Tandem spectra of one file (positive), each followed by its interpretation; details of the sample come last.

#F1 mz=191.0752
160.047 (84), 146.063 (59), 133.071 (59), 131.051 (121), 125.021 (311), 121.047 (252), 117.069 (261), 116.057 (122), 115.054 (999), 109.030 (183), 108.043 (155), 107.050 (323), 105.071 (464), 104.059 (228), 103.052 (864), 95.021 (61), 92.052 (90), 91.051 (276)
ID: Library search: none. No confident formula. Small ions: 115.054 C9H7+. RT = 218 s

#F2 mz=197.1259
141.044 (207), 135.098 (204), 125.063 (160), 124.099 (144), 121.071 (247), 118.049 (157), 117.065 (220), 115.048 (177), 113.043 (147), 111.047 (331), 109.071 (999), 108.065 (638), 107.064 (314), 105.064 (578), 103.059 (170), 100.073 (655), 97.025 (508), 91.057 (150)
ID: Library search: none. No confident formula. Small ions: 117.065 C4H9N2O2+, 105.064 C3H9N2O2+. RT = 225 s

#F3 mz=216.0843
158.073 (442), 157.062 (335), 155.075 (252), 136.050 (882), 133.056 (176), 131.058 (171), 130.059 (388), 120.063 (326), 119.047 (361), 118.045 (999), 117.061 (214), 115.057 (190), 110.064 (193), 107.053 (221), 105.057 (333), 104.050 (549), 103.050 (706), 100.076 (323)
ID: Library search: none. No confident formula. Small ions: 104.050 C7H6N+. RT = 242 s

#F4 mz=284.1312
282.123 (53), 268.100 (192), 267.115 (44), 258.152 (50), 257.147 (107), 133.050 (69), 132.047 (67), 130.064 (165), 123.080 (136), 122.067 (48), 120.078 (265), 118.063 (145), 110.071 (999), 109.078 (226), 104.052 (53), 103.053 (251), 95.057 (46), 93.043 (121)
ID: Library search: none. Tentative formulas, best first: C14H22NO3S+ (63% of fragment height). RT = 275 s

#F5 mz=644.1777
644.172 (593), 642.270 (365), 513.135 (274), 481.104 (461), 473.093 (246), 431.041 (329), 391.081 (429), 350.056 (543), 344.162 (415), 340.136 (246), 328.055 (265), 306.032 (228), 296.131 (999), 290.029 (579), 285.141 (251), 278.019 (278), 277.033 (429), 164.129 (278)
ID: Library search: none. Tentative formulas, best first: C34H30NO12+ (90% of fragment height). RT = 286 s

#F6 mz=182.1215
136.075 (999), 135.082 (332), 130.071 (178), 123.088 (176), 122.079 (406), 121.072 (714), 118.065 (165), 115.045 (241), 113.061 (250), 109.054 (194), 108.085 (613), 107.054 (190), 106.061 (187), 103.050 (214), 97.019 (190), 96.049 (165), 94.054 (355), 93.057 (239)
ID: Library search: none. No confident formula. RT = 296 s

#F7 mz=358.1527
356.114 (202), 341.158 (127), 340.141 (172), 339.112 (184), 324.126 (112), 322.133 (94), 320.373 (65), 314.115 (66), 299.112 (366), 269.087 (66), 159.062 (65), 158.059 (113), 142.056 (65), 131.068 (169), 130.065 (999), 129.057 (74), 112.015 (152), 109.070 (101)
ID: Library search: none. No confident formula. Losses from the precursor: H2O to 340.141. Small ions: 130.065 C9H8N+. RT = 300 s

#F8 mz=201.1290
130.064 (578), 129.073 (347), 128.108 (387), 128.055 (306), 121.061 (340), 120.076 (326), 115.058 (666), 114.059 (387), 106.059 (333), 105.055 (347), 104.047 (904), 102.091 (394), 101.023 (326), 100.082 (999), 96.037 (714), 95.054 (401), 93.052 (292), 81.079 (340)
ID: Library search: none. No confident formula. RT = 304 s

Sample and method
Source: Bacteria (unidentified marine isolate)
Instrument: micrOTOF-Q II
Preparation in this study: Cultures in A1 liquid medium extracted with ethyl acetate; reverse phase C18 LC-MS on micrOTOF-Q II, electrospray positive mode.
This injection: medium: A1 liquid medium; method: C18 reverse phase, ESI positive, micrOTOF-Q II; material: bacterial culture extract; insecticidal activity class: C; extract: ethyl acetate
Project: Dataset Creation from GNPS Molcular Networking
